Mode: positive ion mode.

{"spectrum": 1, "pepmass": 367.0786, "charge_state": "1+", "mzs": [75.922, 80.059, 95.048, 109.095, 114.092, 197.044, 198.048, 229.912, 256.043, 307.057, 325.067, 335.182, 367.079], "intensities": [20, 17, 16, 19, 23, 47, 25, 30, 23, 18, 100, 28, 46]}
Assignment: By mass alone: 114.092 C6H12NO+. It comes off at 3.0 min.

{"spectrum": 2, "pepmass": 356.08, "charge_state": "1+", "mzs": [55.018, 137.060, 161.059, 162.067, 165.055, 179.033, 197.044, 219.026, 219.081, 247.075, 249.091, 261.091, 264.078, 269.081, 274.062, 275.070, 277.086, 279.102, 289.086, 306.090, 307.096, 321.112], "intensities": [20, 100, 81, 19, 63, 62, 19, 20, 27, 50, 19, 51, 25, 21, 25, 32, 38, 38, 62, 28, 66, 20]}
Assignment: By mass alone: 55.018 C3H3O+. It comes off at 3.1 min.

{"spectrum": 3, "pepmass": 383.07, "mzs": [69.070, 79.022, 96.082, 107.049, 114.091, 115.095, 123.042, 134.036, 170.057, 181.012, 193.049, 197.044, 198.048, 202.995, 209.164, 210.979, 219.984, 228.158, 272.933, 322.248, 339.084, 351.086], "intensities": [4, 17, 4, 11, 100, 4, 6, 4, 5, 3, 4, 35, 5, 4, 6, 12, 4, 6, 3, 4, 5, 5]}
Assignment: By mass alone: 114.091 C6H12NO+, 107.049 C7H7O+. It comes off at 3.1 min.

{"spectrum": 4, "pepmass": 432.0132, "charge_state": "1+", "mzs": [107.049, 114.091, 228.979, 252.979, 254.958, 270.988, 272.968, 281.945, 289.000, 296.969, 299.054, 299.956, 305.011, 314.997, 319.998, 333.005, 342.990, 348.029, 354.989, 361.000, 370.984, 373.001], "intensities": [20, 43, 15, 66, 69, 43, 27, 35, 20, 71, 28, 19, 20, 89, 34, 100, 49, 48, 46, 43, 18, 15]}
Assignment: By mass alone: 114.091 C6H12NO+, 107.049 C7H7O+. It comes off at 3.1 min.

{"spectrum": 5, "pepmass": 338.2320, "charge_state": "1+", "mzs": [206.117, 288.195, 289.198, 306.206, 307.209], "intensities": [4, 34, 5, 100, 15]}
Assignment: No annotation. It comes off at 3.1 min.

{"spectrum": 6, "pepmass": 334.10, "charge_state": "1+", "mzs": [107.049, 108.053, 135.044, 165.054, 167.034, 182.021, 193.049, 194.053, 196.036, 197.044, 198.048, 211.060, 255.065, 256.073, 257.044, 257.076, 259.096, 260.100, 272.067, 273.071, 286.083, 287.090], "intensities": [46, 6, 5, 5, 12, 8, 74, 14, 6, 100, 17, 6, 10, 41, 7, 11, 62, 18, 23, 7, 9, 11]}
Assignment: Tentatively COc1cc2c(c(OC)c1O)C(=O)C(O)C(c1ccc(O)cc1)O2 or a related isomer (C17H16O7, [M+H]+). Likely class: Flavonoids. What was isolated is the M+1 isotope of that ion. It comes off at 3.1 min.

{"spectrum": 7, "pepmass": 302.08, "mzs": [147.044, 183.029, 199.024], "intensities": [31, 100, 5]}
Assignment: No annotation. It comes off at 3.1 min.

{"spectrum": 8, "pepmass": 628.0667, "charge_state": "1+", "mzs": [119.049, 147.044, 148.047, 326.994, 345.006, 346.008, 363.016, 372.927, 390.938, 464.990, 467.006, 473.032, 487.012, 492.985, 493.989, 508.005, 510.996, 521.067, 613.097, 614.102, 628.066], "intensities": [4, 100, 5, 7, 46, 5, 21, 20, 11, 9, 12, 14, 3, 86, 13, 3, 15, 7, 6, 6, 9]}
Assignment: No confident match or formula. It comes off at 3.1 min.

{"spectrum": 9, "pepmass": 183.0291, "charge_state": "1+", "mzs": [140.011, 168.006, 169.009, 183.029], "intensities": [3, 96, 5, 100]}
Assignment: Unassigned. It comes off at 3.2 min.

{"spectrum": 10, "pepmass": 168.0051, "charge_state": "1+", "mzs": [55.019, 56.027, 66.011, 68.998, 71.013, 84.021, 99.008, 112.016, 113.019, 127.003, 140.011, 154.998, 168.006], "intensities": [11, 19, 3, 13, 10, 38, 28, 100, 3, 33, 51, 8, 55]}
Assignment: By mass alone: 127.003 C5H3O4+, 99.008 C4H3O3+. It comes off at 3.2 min.

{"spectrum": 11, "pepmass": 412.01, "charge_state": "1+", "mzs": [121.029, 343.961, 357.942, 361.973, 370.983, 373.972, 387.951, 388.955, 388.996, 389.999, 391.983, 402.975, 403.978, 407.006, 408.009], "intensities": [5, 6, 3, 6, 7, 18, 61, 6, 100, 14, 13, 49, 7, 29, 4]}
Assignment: Reads as inorganic or metal-containing ion. It comes off at 3.2 min.

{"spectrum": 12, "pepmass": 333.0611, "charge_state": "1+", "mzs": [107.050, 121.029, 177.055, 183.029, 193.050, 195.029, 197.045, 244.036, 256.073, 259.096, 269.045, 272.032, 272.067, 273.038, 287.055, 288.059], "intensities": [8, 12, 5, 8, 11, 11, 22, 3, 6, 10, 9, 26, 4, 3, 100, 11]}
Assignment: By mass alone: 107.050 C7H7O+. It comes off at 3.2 min.

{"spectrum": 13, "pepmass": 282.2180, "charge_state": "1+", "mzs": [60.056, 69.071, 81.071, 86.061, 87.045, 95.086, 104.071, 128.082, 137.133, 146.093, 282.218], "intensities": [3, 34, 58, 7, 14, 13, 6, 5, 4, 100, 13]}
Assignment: By mass alone: 146.093 C5H12N3O2+, 128.082 C5H10N3O+, 104.071 C4H10NO2+, 95.086 C7H11+, 87.045 C4H7O2+, 86.061 C4H8NO+, 81.071 C6H9+. It comes off at 3.3 min.

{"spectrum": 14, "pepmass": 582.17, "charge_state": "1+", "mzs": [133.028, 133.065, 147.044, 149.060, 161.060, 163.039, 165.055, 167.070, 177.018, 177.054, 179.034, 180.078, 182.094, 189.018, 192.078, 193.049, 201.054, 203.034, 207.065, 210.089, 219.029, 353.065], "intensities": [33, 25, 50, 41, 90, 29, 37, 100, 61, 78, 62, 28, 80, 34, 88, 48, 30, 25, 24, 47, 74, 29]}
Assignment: Tentative composition C30H29O12+. What was isolated is the M+1 isotope of that ion. It comes off at 3.3 min.

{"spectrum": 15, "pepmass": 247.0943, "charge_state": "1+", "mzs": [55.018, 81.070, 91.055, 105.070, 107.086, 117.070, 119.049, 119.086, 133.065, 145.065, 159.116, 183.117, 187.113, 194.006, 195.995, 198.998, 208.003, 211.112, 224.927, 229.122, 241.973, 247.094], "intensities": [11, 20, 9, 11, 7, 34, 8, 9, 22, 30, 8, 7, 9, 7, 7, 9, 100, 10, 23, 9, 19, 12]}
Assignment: By mass alone: 119.086 C9H11+, 117.070 C9H9+, 107.086 C8H11+, 105.070 C8H9+, 81.070 C6H9+, 55.018 C3H3O+. It comes off at 3.3 min.

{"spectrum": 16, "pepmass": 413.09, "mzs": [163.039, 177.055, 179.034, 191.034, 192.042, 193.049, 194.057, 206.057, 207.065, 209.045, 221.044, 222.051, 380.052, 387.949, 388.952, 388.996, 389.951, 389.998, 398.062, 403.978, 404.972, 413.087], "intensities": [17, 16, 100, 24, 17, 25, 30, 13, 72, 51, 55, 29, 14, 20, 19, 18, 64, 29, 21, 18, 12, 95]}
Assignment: Reads as metal adduct ion. It comes off at 3.3 min.

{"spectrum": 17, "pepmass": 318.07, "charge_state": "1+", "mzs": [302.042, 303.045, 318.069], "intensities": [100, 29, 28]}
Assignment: Tentative composition C16H13O7+. What was isolated is the M+1 isotope of that ion. It comes off at 3.3 min.

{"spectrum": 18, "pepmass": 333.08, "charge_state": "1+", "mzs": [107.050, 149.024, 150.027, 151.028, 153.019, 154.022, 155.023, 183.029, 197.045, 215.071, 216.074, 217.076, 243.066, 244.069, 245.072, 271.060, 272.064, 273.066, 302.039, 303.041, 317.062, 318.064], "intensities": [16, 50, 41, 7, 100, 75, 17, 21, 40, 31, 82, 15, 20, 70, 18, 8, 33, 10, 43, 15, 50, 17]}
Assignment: By mass alone: 107.050 C7H7O+. It comes off at 3.4 min.

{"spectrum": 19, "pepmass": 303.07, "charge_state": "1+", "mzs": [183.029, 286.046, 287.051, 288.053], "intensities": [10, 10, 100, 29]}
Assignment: Unassigned. It comes off at 3.4 min.

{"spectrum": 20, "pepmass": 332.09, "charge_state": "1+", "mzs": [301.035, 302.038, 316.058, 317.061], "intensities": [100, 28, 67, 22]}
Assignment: Unknown. It comes off at 3.5 min.

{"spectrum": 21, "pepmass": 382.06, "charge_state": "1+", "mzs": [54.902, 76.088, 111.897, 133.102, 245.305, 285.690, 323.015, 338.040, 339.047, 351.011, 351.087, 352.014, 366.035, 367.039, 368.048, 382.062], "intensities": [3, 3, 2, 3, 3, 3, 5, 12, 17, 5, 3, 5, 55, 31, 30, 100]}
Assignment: Tentative composition C18H14NaO8+. What was isolated is the M+1 isotope of that ion. It comes off at 3.5 min.

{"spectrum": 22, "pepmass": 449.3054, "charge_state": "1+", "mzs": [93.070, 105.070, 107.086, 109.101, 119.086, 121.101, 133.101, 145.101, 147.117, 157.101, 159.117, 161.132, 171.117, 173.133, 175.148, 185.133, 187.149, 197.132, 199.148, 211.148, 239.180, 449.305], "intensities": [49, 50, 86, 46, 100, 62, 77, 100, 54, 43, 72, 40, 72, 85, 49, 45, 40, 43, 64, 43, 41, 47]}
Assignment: By mass alone: 173.133 C13H17+, 171.117 C13H15+, 161.132 C12H17+, 159.117 C12H15+, 157.101 C12H13+, 147.117 C11H15+, 145.101 C11H13+, 133.101 C10H13+, 121.101 C9H13+, 119.086 C9H11+, 109.101 C8H13+, 107.086 C8H11+, 105.070 C8H9+, 93.070 C7H9+. It comes off at 3.5 min.

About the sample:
Organism or sample type: Euphorbiaceae
Instrument: Q-Exactive Plus
Preparation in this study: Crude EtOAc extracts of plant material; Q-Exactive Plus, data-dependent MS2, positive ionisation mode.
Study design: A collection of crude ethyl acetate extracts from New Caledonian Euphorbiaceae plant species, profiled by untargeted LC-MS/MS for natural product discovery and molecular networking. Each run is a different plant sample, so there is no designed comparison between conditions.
Setting: New Caledonia
Material: plant crude extract
Method: Q-Exactive Plus, ddMS2, positive mode
Extract: ethyl acetate
Dataset: New Caledonian Euphorbiaceae part1
Keywords: euphorbiaceae, new-caledonia
MassIVE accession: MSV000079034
